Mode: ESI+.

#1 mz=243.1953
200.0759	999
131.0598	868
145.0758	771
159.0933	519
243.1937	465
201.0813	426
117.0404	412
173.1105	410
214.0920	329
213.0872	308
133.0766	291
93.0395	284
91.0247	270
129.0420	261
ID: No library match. Formula: undetermined. Eluted at 5.7 min.

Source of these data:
Species: Agaricus buckmacadooi
Instrument: impact HD
Study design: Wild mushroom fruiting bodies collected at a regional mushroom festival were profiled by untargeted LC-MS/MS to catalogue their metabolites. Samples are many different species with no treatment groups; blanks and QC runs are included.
Run details: extract: methanol; material: mushroom fruiting body tissue; setting: wild collected, mushroom festival, rural
Project: Mount Pisgah Mushrooms 2019 Samples
Keywords: Mushrooms, Mount Pisgah
Repository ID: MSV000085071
